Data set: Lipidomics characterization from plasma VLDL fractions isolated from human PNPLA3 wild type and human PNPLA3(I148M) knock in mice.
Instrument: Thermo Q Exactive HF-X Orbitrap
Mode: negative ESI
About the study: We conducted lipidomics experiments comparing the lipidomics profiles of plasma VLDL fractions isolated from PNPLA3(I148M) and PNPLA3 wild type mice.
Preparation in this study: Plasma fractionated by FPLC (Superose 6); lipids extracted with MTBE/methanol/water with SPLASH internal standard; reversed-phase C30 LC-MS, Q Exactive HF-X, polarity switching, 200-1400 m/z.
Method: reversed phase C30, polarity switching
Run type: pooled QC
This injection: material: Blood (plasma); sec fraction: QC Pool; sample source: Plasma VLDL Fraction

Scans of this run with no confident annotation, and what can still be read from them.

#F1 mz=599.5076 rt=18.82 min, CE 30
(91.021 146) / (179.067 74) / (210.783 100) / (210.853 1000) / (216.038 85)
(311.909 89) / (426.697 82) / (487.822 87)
Likely inorganic or metal-containing ion. The spectrum may be mixed.

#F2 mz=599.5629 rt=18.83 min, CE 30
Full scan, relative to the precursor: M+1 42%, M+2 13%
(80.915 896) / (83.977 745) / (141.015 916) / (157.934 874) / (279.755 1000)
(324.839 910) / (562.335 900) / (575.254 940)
Likely inorganic or metal-containing ion.

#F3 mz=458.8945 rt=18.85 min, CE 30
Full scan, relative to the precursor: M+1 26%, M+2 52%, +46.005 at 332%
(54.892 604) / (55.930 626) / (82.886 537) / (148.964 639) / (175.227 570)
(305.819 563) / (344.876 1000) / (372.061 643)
Likely inorganic or metal-containing ion.

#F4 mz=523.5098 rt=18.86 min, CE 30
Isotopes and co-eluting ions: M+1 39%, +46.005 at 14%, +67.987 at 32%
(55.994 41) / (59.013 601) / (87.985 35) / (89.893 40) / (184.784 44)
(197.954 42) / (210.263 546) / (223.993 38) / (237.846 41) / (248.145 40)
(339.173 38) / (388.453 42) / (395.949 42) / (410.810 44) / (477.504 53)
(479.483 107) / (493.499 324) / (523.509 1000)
Composition C34H67O3-; not identified further. A better scan would help confirm this.

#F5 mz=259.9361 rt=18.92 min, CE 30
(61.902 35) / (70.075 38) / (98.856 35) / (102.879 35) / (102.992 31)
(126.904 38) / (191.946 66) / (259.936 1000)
Likely inorganic or metal-containing ion.

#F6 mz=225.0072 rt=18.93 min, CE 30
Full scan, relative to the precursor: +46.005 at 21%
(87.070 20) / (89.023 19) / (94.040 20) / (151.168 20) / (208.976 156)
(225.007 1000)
Candidate ion formulas, none certain: C9H6ClN2O3- (41% of fragment height).

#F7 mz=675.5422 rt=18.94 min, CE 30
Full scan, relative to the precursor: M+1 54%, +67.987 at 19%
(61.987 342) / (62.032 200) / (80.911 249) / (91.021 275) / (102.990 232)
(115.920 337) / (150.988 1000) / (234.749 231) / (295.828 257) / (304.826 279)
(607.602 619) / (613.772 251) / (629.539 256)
Likely inorganic or metal-containing ion.

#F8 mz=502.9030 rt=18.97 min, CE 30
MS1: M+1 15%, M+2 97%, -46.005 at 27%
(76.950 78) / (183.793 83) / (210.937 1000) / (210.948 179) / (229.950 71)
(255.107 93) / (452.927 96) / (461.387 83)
Likely inorganic or metal-containing ion.

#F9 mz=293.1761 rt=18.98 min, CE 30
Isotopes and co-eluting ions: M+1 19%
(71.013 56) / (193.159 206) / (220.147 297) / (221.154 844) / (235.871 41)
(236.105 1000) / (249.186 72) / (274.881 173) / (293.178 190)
Likely CC(C)(C)C1=CC(O)(CCC(=O)O)C=C(C(C)(C)C)C1=O or a close isomer (C17H26O4, [M-H]-). Class: Prenol lipids.
Assigned peaks: 193.159 C13H21O-; 220.147 C14H20O2-•; 221.154 C14H21O2- loss of C3H4O2; 236.105 C13H16O4-•; 249.186 C16H25O2- loss of CO2; 293.178 C17H25O4- (precursor)
Possible structures for C17H26O4 [M-H]- (probability): 0.43 CC(C)(C)C1=CC(O)(CCC(=O)O)C=C(C(C)(C)C)C1=O; 0.57 other

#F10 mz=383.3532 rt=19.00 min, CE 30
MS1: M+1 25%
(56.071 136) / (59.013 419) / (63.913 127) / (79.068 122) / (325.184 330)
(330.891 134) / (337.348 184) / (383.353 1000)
Composition C24H47O3-; not identified further.

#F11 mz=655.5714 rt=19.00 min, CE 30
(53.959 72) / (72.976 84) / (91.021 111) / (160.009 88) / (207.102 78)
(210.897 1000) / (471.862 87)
Likely inorganic or metal-containing ion. The spectrum may be mixed.

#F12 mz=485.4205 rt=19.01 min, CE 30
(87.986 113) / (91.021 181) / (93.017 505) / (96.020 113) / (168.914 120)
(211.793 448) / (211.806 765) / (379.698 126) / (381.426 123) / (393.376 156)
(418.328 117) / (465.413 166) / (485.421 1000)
No annotation. The spectrum may be mixed.

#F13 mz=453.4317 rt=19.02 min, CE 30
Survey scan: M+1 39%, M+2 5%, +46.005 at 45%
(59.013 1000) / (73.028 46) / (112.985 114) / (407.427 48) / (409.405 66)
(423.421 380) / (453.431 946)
Composition C29H57O3-; not identified further.

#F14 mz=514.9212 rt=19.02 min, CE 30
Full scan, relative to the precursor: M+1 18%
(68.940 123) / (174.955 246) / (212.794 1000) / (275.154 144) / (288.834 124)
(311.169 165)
Likely inorganic or metal-containing ion.

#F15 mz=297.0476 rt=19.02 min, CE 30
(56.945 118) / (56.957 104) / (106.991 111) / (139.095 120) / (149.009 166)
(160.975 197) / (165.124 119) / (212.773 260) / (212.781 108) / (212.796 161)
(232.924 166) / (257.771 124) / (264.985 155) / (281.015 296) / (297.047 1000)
Likely inorganic or metal-containing ion. The spectrum may be mixed.

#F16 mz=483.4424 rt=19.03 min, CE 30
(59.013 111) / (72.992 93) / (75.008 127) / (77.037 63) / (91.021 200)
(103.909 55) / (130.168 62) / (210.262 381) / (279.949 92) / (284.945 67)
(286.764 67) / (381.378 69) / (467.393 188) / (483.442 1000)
Ion formula probably C30H59O4-. A better scan would help confirm this. The spectrum may be mixed.

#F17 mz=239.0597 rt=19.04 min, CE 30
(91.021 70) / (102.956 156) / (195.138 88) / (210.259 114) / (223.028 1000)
Candidate ion formulas, none certain: C8H15O6S- (32% of fragment height).

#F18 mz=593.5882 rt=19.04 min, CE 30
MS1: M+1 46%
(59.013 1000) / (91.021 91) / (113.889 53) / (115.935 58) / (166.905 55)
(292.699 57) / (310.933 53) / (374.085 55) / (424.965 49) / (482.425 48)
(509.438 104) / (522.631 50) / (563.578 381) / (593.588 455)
Ion formula probably C39H77O3-.

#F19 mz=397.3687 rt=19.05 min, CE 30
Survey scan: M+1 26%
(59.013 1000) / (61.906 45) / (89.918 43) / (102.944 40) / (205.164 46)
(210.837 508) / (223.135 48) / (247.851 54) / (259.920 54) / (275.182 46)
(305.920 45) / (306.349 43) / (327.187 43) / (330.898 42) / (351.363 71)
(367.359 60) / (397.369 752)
Composition C25H49O3-; not identified further. A better scan would help confirm this.
